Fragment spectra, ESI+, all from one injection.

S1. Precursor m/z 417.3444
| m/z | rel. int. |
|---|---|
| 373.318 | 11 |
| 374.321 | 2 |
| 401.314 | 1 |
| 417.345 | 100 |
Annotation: Ion formula probably C24H46N2NaO2+. It comes off at 933 s.

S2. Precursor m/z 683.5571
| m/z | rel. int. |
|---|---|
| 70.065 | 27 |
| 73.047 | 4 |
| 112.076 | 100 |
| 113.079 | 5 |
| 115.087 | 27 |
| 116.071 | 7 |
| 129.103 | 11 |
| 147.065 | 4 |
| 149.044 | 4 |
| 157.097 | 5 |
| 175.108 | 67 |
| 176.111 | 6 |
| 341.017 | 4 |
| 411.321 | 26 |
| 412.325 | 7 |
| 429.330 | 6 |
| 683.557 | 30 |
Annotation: Likely formula C39H74N2O7 ([M+H]+, ion C39H75N2O7+). Likely class: Carboxylic acids and derivatives. It comes off at 1172 s.

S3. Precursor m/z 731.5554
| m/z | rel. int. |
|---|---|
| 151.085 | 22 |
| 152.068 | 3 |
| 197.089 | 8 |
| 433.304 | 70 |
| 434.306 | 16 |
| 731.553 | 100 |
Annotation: Ion formula probably C41H76N2NaO7+. It comes off at 1176 s.

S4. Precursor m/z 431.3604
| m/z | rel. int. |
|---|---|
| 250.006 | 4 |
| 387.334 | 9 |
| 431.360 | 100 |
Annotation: Ion formula C25H48N2NaO2+; adduct and structure open. This ion alone may not settle the call. It comes off at 963 s.

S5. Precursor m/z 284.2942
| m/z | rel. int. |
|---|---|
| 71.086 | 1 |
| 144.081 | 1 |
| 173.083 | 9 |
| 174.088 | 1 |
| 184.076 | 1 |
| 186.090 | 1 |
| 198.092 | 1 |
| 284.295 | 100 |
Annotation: Ion formula C18H38NO+; adduct and structure open. This scan alone may not settle the call. It comes off at 956 s.

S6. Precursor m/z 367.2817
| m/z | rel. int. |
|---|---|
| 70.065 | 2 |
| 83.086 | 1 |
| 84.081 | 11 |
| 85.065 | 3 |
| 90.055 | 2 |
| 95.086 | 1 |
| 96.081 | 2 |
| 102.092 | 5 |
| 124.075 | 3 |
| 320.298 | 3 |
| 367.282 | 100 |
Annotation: Low-mass fragments fit 102.092 C5H12NO+, 96.081 C6H10N+, 90.055 C3H8NO2+, 85.065 C5H9O+, 84.081 C5H10N+. Possible markers: 84.081 (lysine or pipecolate immonium). No confident formula. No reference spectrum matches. It comes off at 928 s.

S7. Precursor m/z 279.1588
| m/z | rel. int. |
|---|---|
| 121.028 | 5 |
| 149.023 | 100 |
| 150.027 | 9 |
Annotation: [M+H]+ of C16H22O4; a weak lead is Dibutyl phthalate, CCCCOC(=O)c1ccccc1C(=O)OCCCC or something close to it. Likely class: Benzene and substituted derivatives. It comes off at 906 s.
Chance of each structure for C16H22O4 [M+H]+: Dibutyl phthalate, CCCCOC(=O)c1ccccc1C(=O)OCCCC (0.52) | Diisobutyl phthalate, CC(C)COC(=O)c1ccccc1C(=O)OCC(C)C (0.15) | MEHP, CCCCC(CC)COC(=O)c1ccccc1C(=O)O (0.03) | something else (0.30)

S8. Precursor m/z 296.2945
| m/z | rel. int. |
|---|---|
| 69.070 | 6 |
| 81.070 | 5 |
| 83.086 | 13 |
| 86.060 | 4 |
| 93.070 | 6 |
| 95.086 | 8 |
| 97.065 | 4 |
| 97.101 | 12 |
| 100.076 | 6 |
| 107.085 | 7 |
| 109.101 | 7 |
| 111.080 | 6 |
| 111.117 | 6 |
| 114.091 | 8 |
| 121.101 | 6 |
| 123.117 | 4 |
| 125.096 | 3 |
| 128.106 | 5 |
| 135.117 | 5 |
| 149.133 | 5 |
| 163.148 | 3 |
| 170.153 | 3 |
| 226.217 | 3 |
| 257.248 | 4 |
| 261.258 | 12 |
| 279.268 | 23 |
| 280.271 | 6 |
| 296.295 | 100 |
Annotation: Mass differences fit NH3 to 279.268, H2O + NH3 to 261.258. Tentatively the lipid FA 19:1 amide (C19H37NO, [M+H]+). It comes off at 946 s.

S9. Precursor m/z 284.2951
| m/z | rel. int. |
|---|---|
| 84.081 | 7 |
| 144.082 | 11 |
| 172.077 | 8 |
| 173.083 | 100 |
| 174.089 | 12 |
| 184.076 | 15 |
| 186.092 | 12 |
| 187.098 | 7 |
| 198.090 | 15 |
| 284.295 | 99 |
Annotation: Low-mass fragments fit 84.081 C5H10N+. No confident formula. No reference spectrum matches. It comes off at 1083 s.

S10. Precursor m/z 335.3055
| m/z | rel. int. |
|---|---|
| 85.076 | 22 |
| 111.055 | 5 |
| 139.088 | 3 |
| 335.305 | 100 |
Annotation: Likely formula C21H38N2O ([M+H]+, ion C21H39N2O+). It comes off at 1037 s.

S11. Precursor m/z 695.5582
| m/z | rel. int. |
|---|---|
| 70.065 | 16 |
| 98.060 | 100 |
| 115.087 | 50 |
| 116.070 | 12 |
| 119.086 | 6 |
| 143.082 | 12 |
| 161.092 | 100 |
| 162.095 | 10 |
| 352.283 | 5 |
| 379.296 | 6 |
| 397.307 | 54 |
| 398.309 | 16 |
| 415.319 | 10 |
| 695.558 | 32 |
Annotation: Low-mass fragments fit 119.086 C9H11+, 116.070 C5H10NO2+, 115.087 C5H11N2O+, 98.060 C5H8NO+, 70.065 C4H8N+. Possible markers: 70.065 (proline immonium). No confident formula. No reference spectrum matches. It comes off at 1172 s.

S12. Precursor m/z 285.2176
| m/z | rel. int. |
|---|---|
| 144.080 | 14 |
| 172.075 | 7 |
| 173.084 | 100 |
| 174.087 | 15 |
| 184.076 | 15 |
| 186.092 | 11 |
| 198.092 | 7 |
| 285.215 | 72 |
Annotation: Ion formula C18H30NaO+; adduct and structure open. This ion alone may not settle the call. It comes off at 908 s.

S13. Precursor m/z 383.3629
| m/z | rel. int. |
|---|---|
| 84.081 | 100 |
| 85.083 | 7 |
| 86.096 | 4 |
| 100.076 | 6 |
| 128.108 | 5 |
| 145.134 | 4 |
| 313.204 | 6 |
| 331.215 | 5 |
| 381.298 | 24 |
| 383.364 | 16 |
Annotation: Ion formula probably C23H47N2O2+. It comes off at 957 s.

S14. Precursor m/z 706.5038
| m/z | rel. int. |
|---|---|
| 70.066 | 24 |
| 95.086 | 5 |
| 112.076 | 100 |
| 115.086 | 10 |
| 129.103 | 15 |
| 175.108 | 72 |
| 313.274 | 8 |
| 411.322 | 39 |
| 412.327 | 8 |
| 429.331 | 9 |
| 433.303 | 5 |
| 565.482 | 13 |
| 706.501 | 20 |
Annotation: Mass differences fit C2H8NO4P to 565.482. Ion formula probably C37H73NO9P+. This scan alone may not settle the call. It comes off at 1175 s.

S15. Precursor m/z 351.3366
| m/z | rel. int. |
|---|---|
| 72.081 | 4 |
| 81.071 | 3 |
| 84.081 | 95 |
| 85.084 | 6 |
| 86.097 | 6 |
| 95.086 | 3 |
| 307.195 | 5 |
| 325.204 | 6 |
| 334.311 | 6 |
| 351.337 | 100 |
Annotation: Tentatively the lipid FA 18:2 amide of putrescine (C22H42N2O, [M+H]+). It comes off at 934 s.

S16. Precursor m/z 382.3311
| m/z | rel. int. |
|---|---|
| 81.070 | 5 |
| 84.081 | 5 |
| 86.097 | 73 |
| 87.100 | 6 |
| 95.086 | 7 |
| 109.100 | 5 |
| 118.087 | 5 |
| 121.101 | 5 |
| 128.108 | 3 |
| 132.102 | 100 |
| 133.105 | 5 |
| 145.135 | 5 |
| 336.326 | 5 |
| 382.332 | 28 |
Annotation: Likely formula C23H43NO3 ([M+H]+, ion C23H44NO3+). Likely class: Carboxylic acids and derivatives. It comes off at 930 s.

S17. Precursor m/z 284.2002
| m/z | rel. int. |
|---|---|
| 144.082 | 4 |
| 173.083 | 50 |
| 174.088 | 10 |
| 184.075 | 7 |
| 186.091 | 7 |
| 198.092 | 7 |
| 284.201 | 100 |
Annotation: [M+H]+ of C19H25NO; best candidate, uncertain: 3-methyl-2-[(E)-non-2-enyl]-1H-quinolin-4-one, CCCCCCC=CCc1[nH]c2ccccc2c(=O)c1C. Likely class: Quinolines and derivatives. It comes off at 914 s.
Chance of each structure for C19H25NO [M+H]+: 3-methyl-2-[(E)-non-2-enyl]-1H-quinolin-4-one, CCCCCCC=CCc1[nH]c2ccccc2c(=O)c1C (0.61) | 2-methyl-3-[(Z)-non-2-enyl]-1H-quinolin-4-one, CCCCCCC=CCc1c(C)[nH]c2ccccc2c1=O (0.06) | something else (0.33)

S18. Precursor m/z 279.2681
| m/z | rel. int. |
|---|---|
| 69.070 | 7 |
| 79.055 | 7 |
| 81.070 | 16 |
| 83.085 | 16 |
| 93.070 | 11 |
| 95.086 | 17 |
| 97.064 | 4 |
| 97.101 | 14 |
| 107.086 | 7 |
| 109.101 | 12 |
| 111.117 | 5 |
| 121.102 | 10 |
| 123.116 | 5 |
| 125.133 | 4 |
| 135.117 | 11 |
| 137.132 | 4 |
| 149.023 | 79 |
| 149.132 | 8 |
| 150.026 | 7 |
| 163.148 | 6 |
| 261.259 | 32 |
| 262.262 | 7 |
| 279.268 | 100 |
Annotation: Mass differences fit H2O to 261.259. Ion formula C19H35O+; adduct and structure open. It comes off at 1019 s.

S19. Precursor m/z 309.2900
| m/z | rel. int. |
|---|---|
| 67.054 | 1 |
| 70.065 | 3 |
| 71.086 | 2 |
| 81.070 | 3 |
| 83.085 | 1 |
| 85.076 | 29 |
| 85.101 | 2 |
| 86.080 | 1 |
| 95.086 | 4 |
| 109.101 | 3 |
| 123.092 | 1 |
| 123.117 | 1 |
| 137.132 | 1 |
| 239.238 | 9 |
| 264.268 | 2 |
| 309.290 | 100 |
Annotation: Ion formula probably C19H37N2O+. It comes off at 1021 s.

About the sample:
Species: Burkholderia
Mass spectrometer: impact
Extract: ethyl acetate
Medium: LB
Time: 48 h
Title: Burkholderia trimethoprim LB
Repository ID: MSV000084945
